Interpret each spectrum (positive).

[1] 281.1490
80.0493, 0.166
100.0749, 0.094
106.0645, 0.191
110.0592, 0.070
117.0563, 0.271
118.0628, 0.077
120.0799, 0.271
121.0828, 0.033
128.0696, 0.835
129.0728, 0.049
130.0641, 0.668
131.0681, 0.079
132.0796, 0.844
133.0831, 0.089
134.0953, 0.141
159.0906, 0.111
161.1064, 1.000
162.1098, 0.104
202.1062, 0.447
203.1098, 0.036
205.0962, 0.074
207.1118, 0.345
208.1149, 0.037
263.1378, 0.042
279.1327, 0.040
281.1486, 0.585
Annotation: Tentative formulas, best first: C14H21N2O4+ 0.88. The first would be C14H20N2O4 as [M+H]+. Assuming C14H21N2O4+: fragments: 263.1378 C14H19N2O3+, 207.1118 C11H15N2O2+, 205.0962 C11H13N2O2+, 202.1062 C9H16NO4+, 161.1064 C10H13N2+, 159.0906 C10H11N2+, 134.0953 C9H12N+, 132.0796 C9H10N+, 130.0641 C9H8N+, 128.0696 C6H10NO2+, 120.0799 C8H10N+, 110.0592 C6H8NO+, 106.0645 C7H8N+, 100.0749 C5H10NO+, 80.0493 C5H6N+. RT 22 s.

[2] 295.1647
80.0492, 0.036
91.0534, 0.032
96.0808, 0.052 [C6H10N+]
117.0559, 0.032
118.0644, 0.847 [C8H8N+]
119.0674, 0.079
120.0804, 0.076 [C8H10N+]
132.0795, 0.054 [C9H10N+]
133.0844, 0.035
134.0944, 0.060
142.0858, 0.188 [C7H12NO2+]
144.0795, 0.172 [C10H10N+]
146.0967, 0.094
147.0923, 0.033
162.0899, 0.073 [C10H12NO+]
173.1083, 0.039
175.1224, 1.000 [C11H15N2+]
176.1247, 0.142
177.1356, 0.032
201.1014, 0.049 [C12H13N2O+]
216.1222, 0.165 [C10H18NO4+]
221.1278, 0.245 [C12H17N2O2+]
222.1303, 0.038
293.1509, 0.035
295.1656, 0.298 [C15H23N2O4+ (precursor)]
Annotation: Ion formula probably C15H23N2O4+. The call may need more than this one scan. Confidence 0.63. RT 26 s.

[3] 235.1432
80.0492, 0.245 [C5H6N+]
106.0278, 0.410 [C6H4NO+]
117.0550, 0.111
118.0647, 0.422 [C8H8N+]
120.0794, 0.254 [C8H10N+]
121.0744, 0.764 [C7H9N2+]
130.0641, 1.000 [C9H8N+]
131.0009, 0.129
131.0662, 0.193
132.0794, 0.309 [C9H10N+]
133.0750, 0.287 [C8H9N2+]
138.0900, 0.500 [C8H12NO+]
143.0725, 0.245 [C10H9N+•]
144.0802, 0.313 [C10H10N+]
145.0805, 0.166
146.0810, 0.123
147.0891, 0.136
148.0753, 0.718 [C9H10NO+]
156.0997, 0.185
159.0904, 0.266 [C10H11N2+]
160.0681, 0.127
161.1058, 0.581 [C10H13N2+]
164.9826, 0.244
173.1059, 0.121 [C11H13N2+]
175.0868, 0.141
186.0905, 0.155 [C12H12NO+]
217.1328, 0.114 [C13H17N2O+]
235.1446, 0.316 [C13H19N2O2+ (precursor)]
Annotation: Ion formula probably C13H19N2O2+. Confidence 0.70. RT 25 s.

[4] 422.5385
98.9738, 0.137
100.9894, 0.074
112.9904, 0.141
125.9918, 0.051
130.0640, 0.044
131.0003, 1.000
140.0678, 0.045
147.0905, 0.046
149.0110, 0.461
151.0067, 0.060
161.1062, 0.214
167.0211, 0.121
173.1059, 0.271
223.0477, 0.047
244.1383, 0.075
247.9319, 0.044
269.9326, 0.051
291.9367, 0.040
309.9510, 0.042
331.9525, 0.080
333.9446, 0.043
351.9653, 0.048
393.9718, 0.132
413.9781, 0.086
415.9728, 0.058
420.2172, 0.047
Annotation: Fragments with one fitting formula: 173.1059 C11H13N2+, 161.1062 C10H13N2+. RT 29 s.

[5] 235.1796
80.0493, 0.241 [C5H6N+]
84.0808, 0.203 [C5H10N+]
106.0649, 0.099 [C7H8N+]
120.0798, 0.135 [C8H10N+]
132.0801, 0.040 [C9H10N+]
134.0947, 0.056 [C9H12N+]
152.1059, 1.000 [C9H14NO+]
153.1091, 0.068
154.0855, 0.644
155.0892, 0.034
163.1226, 0.047 [C10H15N2+]
164.9826, 0.049
177.1374, 0.049 [C11H17N2+]
178.1222, 0.199 [C11H16NO+]
180.1002, 0.129
192.1368, 0.112 [C12H18NO+]
194.1177, 0.079
235.1799, 0.476 [C14H23N2O+ (precursor)]
Annotation: Ion formula probably C14H23N2O+. Confidence 0.60. RT 14 s.

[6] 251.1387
92.0478, 0.216
106.0283, 1.000 [C6H4NO+]
117.0541, 0.146 [C5H9O3+]
118.0648, 0.254 [C8H8N+]
119.0673, 0.126
120.0804, 0.192 [C8H10N+]
130.0645, 0.519 [C9H8N+]
132.0798, 0.288 [C9H10N+]
144.0791, 0.219 [C10H10N+]
146.0595, 0.176 [C9H8NO+]
147.0900, 0.190 [C9H11N2+]
148.0741, 0.930 [C9H10NO+]
157.0756, 0.206 [C10H9N2+]
158.0821, 0.455 [C10H10N2+•]
159.0900, 0.130 [C10H11N2+]
161.1085, 0.132
171.0885, 0.260
172.0910, 0.126
192.0797, 0.170
203.1176, 0.232 [C12H15N2O+]
207.0900, 0.182
218.0827, 0.391
219.0904, 0.866
220.0960, 0.213
221.1043, 0.152 [C12H15NO3+•]
234.1072, 0.223
249.1237, 0.136
251.1368, 0.363 [C13H19N2O3+ (precursor)]
Annotation: Ion formula probably C13H19N2O3+. Confidence 0.61. RT 24 s.

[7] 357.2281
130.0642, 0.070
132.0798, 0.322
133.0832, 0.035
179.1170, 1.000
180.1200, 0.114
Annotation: The ion at 179.1170 would be the monomer if this is a proton-bound dimer. Fragments with one fitting formula: 132.0798 C9H10N+, 130.0642 C9H8N+. RT 19 s.

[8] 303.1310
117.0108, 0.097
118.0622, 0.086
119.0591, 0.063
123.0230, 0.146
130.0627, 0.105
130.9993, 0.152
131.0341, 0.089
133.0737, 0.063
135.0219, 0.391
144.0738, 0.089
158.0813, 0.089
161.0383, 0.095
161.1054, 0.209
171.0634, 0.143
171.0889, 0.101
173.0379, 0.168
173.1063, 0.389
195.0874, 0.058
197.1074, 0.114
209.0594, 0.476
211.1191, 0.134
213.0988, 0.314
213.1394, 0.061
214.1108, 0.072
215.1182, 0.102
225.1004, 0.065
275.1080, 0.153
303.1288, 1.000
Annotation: Tentative formulas, best first: C16H19N2O4+ 0.14. Precursor loses C5H8O4 to 171.0889. Fragments with one fitting formula: 173.1063 C11H13N2+, 119.0591 C7H7N2+. RT 23 s.

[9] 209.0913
78.0338, 0.211 [C5H4N+]
79.0403, 0.032
80.0492, 0.125 [C5H6N+]
105.0122, 0.049
106.0278, 1.000 [C6H4NO+]
107.0309, 0.075
108.0435, 0.824 [C6H6NO+]
109.0455, 0.040
111.0306, 0.156 [C5H5NO2+•]
115.0347, 0.031
117.0116, 0.031
123.0219, 0.060
124.0381, 0.123 [C6H6NO2+]
135.0222, 0.067
137.0699, 0.221 [C7H9N2O+]
149.0702, 0.105 [C8H9N2O+]
161.0380, 0.032
209.0917, 0.304 [C10H13N2O3+ (precursor)]
Annotation: Likely 3-[methyl(pyridine-3-carbonyl)amino]propanoic acid, CN(CCC(=O)O)C(=O)c1cccnc1 (C10H12N2O3, [M+H]+). Confidence 0.73. RT 26 s.
Possible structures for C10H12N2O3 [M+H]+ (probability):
- 3-[methyl(pyridine-3-carbonyl)amino]propanoic acid, CN(CCC(=O)O)C(=O)c1cccnc1: 0.73
- other: 0.27

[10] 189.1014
80.0495, 0.259 [C5H6N+]
84.0803, 0.063 [C5H10N+]
93.0557, 0.085
106.0290, 0.092 [C6H4NO+]
106.0643, 0.160 [C7H8N+]
107.0587, 0.072
108.0441, 0.142 [C6H6NO+]
116.0505, 0.077
117.0558, 0.163 [C8H7N+•]
118.0642, 0.251 [C8H8N+]
120.0798, 0.421 [C8H10N+]
130.0652, 0.265 [C9H8N+]
131.0688, 0.079
132.0791, 0.096 [C9H10N+]
134.0964, 0.098 [C9H12N+]
135.0553, 0.265 [C7H7N2O+]
142.0617, 0.069
143.0711, 0.251
144.0801, 1.000 [C10H10N+]
145.0795, 0.235
146.0967, 0.137
157.0777, 0.059
161.1063, 0.123 [C10H13N2+]
163.1207, 0.080
169.0754, 0.066
171.0911, 0.103 [C11H11N2+]
173.1082, 0.183
189.1026, 0.244 [C11H13N2O+ (precursor)]
Annotation: Tentatively N'-Formylanatabine, O=CN1CC=CCC1c1cccnc1 (C11H12N2O, [M+H]+). Class: Pyridines and derivatives. Confidence 0.55. RT 28 s.
Possible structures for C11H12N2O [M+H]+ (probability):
- N'-Formylanatabine, O=CN1CC=CCC1c1cccnc1: 0.55
- pyridin-4-yl(1,2,3,4-tetrahydropyridin-2-yl)methanone, O=C(c1ccncc1)C1CCC=CN1: 0.03
- other: 0.42

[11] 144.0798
89.0383, 0.025 [C7H5+]
91.0533, 0.083 [C7H7+]
92.0496, 0.042 [C6H6N+]
102.0458, 0.035
103.0530, 0.020
104.0497, 0.019
115.0530, 0.324 [C9H7+]
116.0555, 0.056
117.0567, 0.409 [C8H7N+•]
118.0612, 0.056
119.0592, 0.018
128.0488, 0.037 [C9H6N+]
129.0549, 0.086
130.0621, 0.043
131.0717, 0.017
141.0569, 0.080
142.0642, 0.530
144.0798, 1.000 [C10H10N+ (precursor)]
Annotation: Composition C10H10N+; not identified further. Confidence 0.90. RT 16 s.

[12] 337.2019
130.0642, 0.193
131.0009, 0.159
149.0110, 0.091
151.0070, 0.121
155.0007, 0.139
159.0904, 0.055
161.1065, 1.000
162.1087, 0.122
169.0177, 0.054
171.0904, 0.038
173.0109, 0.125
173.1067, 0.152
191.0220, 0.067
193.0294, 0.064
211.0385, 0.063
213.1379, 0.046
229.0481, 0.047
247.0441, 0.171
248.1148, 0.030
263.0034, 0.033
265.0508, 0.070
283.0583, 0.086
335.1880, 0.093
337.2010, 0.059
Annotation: Fragments with one fitting formula: 161.1065 C10H13N2+, 159.0904 C10H11N2+, 130.0642 C9H8N+. Possible markers: 130.0642 (indole methylene). RT 27 s.

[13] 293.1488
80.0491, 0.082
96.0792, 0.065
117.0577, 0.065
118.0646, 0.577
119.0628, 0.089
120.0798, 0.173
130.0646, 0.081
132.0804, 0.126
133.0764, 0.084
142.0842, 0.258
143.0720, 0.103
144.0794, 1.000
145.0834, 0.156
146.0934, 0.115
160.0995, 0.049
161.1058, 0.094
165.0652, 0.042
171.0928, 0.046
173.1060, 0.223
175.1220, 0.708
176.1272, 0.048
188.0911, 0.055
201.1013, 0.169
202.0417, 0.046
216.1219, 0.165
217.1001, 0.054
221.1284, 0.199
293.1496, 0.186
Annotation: Tentative formulas, best first: C15H21N2O4+ 0.18. Fragments with one fitting formula: 173.1060 C11H13N2+, 161.1058 C10H13N2+, 144.0794 C10H10N+, 132.0804 C9H10N+, 130.0646 C9H8N+, 120.0798 C8H10N+, 118.0646 C8H8N+, 80.0491 C5H6N+. Possible markers: 120.0798 (phenylalanine immonium). RT 29 s.

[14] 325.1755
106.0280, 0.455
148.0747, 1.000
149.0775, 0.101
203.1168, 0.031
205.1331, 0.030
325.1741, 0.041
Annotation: Tentative formulas, best first: C16H25N2O5+ 0.13. RT 25 s.

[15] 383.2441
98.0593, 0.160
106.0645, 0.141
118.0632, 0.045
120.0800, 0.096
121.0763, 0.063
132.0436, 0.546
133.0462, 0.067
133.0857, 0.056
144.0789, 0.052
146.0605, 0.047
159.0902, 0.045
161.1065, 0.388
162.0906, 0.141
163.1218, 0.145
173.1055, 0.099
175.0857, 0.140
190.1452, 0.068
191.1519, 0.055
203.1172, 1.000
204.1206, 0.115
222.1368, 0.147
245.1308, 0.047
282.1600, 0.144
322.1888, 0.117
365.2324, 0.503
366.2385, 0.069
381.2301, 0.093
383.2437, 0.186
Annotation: Tentative formulas, best first: C20H36N2O3P+ 0.19. Precursor loses H2O to 365.2324. Fragments with one fitting formula: 163.1218 C10H15N2+, 161.1065 C10H13N2+, 133.0857 C6H13O3+, 120.0800 C8H10N+, 106.0645 C7H8N+. RT 14 s.

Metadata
Species: Mus musculus
MS platform: maXis
Study design: Untargeted LC-MS/MS metabolomics of mouse samples in a study of e-cigarette vapor exposure.
Method: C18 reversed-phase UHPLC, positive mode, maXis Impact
Extract: methanol
Data set: SEED - - E-cig
MassIVE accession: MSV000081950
